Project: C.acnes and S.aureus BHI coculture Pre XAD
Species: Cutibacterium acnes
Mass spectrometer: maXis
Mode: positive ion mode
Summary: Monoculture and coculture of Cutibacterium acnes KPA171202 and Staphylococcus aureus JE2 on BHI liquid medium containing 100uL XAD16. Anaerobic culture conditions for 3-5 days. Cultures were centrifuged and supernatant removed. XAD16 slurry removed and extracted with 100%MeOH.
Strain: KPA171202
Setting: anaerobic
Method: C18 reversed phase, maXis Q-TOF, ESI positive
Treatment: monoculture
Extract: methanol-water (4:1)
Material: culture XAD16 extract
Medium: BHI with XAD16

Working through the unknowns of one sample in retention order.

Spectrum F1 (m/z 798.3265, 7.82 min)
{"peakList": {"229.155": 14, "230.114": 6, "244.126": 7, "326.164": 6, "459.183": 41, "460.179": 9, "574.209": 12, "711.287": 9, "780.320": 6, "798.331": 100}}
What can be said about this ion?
Ion C35H49N7NaO13+, likely [M+Na]+ of C35H49N7O13; structure open. Likely class: Polypeptides. This ion alone may not settle the call.
Annotated peaks: 244.126 = C8H19N3NaO4+; 780.320 = C35H47N7NaO12+; 798.331 = C35H49N7NaO13+ precursor

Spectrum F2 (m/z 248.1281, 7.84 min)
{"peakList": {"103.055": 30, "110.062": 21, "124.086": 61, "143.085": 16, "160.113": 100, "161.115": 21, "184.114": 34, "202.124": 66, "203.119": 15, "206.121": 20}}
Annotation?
Losses from the precursor: CH2O2 to 202.124. By mass alone: 143.085 C11H11+, 124.086 C6H10N3+.

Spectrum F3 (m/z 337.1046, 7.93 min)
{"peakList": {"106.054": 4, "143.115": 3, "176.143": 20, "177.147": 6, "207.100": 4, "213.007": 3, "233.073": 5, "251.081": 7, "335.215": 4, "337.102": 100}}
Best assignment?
Ion formula C18H18NaO5+; adduct and structure open. This ion alone may not settle the call.

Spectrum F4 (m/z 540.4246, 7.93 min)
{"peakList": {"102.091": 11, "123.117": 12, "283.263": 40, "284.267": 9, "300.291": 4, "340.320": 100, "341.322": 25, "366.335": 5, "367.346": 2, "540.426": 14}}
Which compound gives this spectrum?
Ion C31H58NO6+, likely [M+H]+ of C31H57NO6; structure open. Likely class: Fatty Acyls.
Annotated peaks: 102.091 = C5H12NO+; 123.117 = C9H15+; 283.263 = C18H35O2+; 340.320 = C21H42NO2+; 366.335 = C23H44NO2+; 540.426 = C31H58NO6+ precursor
Chance of each structure for C31H57NO6 [M+H]+: CCCCCCCCCCCCCCCC(=O)OCCN1C(C)(C)CC(OC(=O)CCC(=O)O)CC1(C)C (in silico) (0.23); none of these (0.77)

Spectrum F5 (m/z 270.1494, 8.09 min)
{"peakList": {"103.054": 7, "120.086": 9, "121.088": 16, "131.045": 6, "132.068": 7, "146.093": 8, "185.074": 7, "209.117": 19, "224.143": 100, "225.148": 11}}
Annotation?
Ion C17H20NO2+, likely [M+H]+ of C17H19NO2; structure open. This scan alone may not settle the call.
Annotated peaks: 103.054 = C8H7+; 121.088 = C8H11N+•; 224.143 = C16H18N+

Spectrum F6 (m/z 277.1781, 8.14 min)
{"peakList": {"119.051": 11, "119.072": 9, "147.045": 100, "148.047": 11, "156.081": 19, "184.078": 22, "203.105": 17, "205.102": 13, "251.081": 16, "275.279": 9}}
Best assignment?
Ion formula C17H25O3+; adduct and structure open. This scan alone may not settle the call.

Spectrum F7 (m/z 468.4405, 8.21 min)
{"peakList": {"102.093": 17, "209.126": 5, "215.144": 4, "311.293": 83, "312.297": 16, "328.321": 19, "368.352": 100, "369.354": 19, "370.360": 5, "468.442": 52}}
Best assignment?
[M+H]+ of C29H57NO3; a weak lead is CCCCCCCCCCCCCCCCCC(=O)OCCN1C(C)(C)CC(O)CC1(C)C or something close to it. This scan alone may not settle the call.
Annotated peaks: 311.293 = C20H39O2+; 328.321 = C20H42NO2+; 368.352 = C23H46NO2+; 468.442 = C29H58NO3+ precursor
Chance of each structure for C29H57NO3 [M+H]+: CCCCCCCCCCCCCCCCCC(=O)OCCN1C(C)(C)CC(O)CC1(C)C (0.65); none of these (0.35)

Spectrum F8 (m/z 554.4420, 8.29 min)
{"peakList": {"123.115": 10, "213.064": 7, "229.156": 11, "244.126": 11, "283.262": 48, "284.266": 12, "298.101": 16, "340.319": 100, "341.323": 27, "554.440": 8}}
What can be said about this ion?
Ion formula C32H60NO6+; adduct and structure open. Likely class: Fatty Acyls. This scan alone may not settle the call.
Annotated peaks: 283.262 = C18H35O2+; 340.319 = C21H42NO2+; 554.440 = C32H60NO6+ precursor

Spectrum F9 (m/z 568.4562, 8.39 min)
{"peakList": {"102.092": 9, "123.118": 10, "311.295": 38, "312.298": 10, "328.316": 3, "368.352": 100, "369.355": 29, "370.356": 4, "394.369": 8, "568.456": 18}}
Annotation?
Ion C33H62NO6+, likely [M+H]+ of C33H61NO6; structure open. This scan alone may not settle the call.
Annotated peaks: 102.092 = C5H12NO+; 311.295 = C20H39O2+; 368.352 = C23H46NO2+; 394.369 = C25H48NO2+; 568.456 = C33H62NO6+ precursor
Chance of each structure for C33H61NO6 [M+H]+: CCCCCCCCCCCCCCCCCC(=O)OCCN1C(C)(C)CC(OC(=O)CCC(=O)O)CC1(C)C (in silico) (0.18); none of these (0.82)

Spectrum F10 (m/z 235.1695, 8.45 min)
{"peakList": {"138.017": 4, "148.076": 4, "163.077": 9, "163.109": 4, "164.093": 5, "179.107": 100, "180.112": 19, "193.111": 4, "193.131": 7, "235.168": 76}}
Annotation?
Tentatively 3,5-Ditert-butyl-4-hydroxybenzaldehyde, CC(C)(C)c1cc(C=O)cc(C(C)(C)C)c1O (C15H22O2, [M+H]+). This scan alone may not settle the call.
Annotated peaks: 179.107 = C11H15O2+; 235.168 = C15H23O2+ precursor
Chance of each structure for C15H22O2 [M+H]+: 3,5-Ditert-butyl-4-hydroxybenzaldehyde, CC(C)(C)c1cc(C=O)cc(C(C)(C)C)c1O (0.68); 3,5-Di-tert-butylsalicylaldehyde, CC(C)(C)c1cc(C=O)c(O)c(C(C)(C)C)c1 (0.17); none of these (0.15)

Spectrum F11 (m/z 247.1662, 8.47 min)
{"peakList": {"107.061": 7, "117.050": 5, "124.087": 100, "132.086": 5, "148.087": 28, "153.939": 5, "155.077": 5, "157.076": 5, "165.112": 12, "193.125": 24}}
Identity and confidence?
Tentative composition C12H19N6+.
Annotated peaks: 107.061 = C6H7N2+; 124.087 = C6H10N3+; 148.087 = C8H10N3+; 157.076 = C10H9N2+

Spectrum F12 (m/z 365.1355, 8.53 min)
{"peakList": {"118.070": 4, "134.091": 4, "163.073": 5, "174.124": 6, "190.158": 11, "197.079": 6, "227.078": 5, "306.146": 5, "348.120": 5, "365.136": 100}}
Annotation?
Tentative composition C20H22NaO5+. This scan alone may not settle the call.

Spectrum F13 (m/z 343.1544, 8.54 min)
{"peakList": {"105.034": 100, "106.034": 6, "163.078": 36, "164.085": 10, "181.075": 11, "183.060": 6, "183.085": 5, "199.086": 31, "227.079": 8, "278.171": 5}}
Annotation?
Tentatively Di(propylene glycol) dibenzoate, CC(COCC(C)OC(=O)c1ccccc1)OC(=O)c1ccccc1 (C20H22O5, [M+H]+). Likely class: Benzene and substituted derivatives. This scan alone may not settle the call.
Annotated peaks: 105.034 = C7H5O+
Chance of each structure for C20H22O5 [M+H]+: Di(propylene glycol) dibenzoate, CC(COCC(C)OC(=O)c1ccccc1)OC(=O)c1ccccc1 (0.57); 2-(2-benzoyloxypropoxy)propyl benzoate, CC(COC(=O)c1ccccc1)OCC(C)OC(=O)c1ccccc1 (0.10); 3-(3-benzoyloxypropoxy)propyl benzoate, O=C(OCCCOCCCOC(=O)c1ccccc1)c1ccccc1 (0.09); 2-(1-benzoyloxypropan-2-yloxy)propyl benzoate, CC(COC(=O)c1ccccc1)OC(C)COC(=O)c1ccccc1 (0.08); none of these (0.16)

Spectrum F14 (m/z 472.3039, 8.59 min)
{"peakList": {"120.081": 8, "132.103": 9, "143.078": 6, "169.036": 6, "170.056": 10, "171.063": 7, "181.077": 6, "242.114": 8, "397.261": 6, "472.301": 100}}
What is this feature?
Tentative composition C26H43NNaO5+. This scan alone may not settle the call.

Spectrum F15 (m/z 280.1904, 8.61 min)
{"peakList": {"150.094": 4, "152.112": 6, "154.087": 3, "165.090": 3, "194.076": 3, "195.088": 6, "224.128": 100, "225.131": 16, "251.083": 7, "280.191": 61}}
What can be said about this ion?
Tentative composition C16H26NO3+. This scan alone may not settle the call.
Annotated peaks: 224.128 = C12H18NO3+; 280.191 = C16H26NO3+ precursor

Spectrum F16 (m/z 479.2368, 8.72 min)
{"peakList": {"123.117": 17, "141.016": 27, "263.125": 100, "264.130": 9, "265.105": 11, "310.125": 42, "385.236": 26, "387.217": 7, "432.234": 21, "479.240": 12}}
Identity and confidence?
Ion C22H36N2NaO8+, likely [M+Na]+ of C22H36N2O8; structure open.
Annotated peaks: 123.117 = C9H15+; 141.016 = C4H6NaO4+; 263.125 = C13H20NaO4+; 265.105 = C12H18NaO5+; 310.125 = C13H21NNaO6+; 479.240 = C22H36N2NaO8+ precursor

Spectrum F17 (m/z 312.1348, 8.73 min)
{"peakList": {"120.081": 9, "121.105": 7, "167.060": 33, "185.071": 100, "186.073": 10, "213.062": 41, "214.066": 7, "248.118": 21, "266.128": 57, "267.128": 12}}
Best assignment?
Ion C17H18N3O3+, likely [M+H]+ of C17H17N3O3; structure open. This scan alone may not settle the call.
Annotated peaks: 120.081 = C8H10N+; 167.060 = C11H7N2+; 185.071 = C11H9N2O+; 248.118 = C16H14N3+; 266.128 = C16H16N3O+
Chance of each structure for C17H17N3O3 [M+H]+: CC(C)C(NC(=O)c1cc2c(cn1)[nH]c1ccccc12)C(=O)O (0.28); CC(C)C(NC(=O)c1nccc2c1[nH]c1ccccc12)C(=O)O (in silico) (0.08); none of these (0.64)

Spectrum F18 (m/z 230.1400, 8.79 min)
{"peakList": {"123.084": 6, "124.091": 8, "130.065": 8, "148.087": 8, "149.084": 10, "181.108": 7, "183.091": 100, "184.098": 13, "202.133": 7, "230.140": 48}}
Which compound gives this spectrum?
Tentative composition C12H16N5+. This scan alone may not settle the call.

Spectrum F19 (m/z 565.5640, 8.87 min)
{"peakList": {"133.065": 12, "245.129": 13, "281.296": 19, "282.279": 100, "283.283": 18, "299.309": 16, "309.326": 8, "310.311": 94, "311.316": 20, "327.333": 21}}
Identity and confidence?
[M+H]+ of C36H72N2O2; a weak lead is N-[2-(hexadecanoylamino)ethyl]octadecanamide, CCCCCCCCCCCCCCCCCC(=O)NCCNC(=O)CCCCCCCCCCCCCCC or something close to it. This scan alone may not settle the call.
Annotated peaks: 133.065 = C9H9O+; 281.296 = C18H37N2+; 282.279 = C18H36NO+; 309.326 = C20H41N2+; 310.311 = C20H40NO+
Chance of each structure for C36H72N2O2 [M+H]+: N-[2-(hexadecanoylamino)ethyl]octadecanamide, CCCCCCCCCCCCCCCCCC(=O)NCCNC(=O)CCCCCCCCCCCCCCC (0.69); none of these (0.31)

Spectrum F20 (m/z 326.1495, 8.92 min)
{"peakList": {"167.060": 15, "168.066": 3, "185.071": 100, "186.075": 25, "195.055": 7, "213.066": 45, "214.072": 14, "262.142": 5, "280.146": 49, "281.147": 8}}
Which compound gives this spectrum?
[M+H]+ of C18H19N3O3; a weak lead is CC(C)CC(NC(=O)c1cc2c(cn1)[nH]c1ccccc12)C(=O)O or something close to it.
Annotated peaks: 167.060 = C11H7N2+; 185.071 = C11H9N2O+; 195.055 = C12H7N2O+; 213.066 = C12H9N2O2+
Chance of each structure for C18H19N3O3 [M+H]+: CC(C)CC(NC(=O)c1cc2c(cn1)[nH]c1ccccc12)C(=O)O (0.51); CCC(C)C(NC(=O)c1cc2c(cn1)[nH]c1ccccc12)C(=O)O (0.07); none of these (0.42)

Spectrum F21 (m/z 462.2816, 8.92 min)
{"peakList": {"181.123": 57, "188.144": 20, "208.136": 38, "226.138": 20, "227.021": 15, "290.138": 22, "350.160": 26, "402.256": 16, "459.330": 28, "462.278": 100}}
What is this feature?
No annotation.

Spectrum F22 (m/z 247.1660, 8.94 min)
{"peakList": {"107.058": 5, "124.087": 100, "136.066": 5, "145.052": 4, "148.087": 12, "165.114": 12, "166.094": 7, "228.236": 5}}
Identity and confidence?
Tentative composition C12H19N6+.
Annotated peaks: 124.087 = C6H10N3+; 145.052 = C7H5N4+; 148.087 = C8H10N3+; 165.114 = C8H13N4+

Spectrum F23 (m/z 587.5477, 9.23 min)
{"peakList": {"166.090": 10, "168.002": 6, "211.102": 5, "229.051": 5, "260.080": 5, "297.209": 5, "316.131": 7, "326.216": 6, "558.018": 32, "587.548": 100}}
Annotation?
Ion formula C36H72N2NaO2+; adduct and structure open. This ion alone may not settle the call.

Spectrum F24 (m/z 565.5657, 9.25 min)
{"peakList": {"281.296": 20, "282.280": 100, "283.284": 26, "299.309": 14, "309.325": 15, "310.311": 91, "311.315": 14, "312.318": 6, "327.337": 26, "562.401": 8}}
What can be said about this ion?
[M+H]+ of C36H72N2O2; probably N-[2-(hexadecanoylamino)ethyl]octadecanamide, CCCCCCCCCCCCCCCCCC(=O)NCCNC(=O)CCCCCCCCCCCCCCC or a near isomer.
Annotated peaks: 281.296 = C18H37N2+; 282.280 = C18H36NO+; 309.325 = C20H41N2+; 310.311 = C20H40NO+; 327.337 = C20H43N2O+
Chance of each structure for C36H72N2O2 [M+H]+: N-[2-(hexadecanoylamino)ethyl]octadecanamide, CCCCCCCCCCCCCCCCCC(=O)NCCNC(=O)CCCCCCCCCCCCCCC (0.71); none of these (0.29)

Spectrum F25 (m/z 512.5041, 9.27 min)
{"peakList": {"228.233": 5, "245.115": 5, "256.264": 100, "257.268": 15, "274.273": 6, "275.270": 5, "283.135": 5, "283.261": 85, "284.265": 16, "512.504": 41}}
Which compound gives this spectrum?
Ion formula C32H66NO3+; adduct and structure open. This scan alone may not settle the call.

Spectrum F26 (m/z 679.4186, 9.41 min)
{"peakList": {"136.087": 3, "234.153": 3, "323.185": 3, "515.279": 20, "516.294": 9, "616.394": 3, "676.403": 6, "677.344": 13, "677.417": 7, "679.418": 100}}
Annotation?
Tentative composition C39H60NaO8+. This ion alone may not settle the call.

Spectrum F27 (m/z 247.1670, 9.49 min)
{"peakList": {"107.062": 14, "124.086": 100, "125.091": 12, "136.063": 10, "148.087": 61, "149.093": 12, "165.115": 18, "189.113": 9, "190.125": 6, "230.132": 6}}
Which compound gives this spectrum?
Ion formula C12H19N6+; adduct and structure open. This scan alone may not settle the call.
Annotated peaks: 124.086 = C6H10N3+; 148.087 = C8H10N3+; 189.113 = C10H13N4+

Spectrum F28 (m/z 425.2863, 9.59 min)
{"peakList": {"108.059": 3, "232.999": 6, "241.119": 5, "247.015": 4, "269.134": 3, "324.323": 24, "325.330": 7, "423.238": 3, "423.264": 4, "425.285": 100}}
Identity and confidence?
No confident match or formula.

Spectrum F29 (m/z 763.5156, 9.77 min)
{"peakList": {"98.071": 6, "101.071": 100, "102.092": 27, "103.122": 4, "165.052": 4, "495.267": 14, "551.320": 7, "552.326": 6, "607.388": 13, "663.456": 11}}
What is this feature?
By mass alone: 102.092 C5H12NO+, 101.071 C4H9N2O+, 98.071 C4H8N3+.

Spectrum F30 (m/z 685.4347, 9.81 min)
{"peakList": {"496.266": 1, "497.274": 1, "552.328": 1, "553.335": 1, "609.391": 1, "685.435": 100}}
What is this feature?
Tentative composition C42H63NaO4P+. This ion alone may not settle the call.
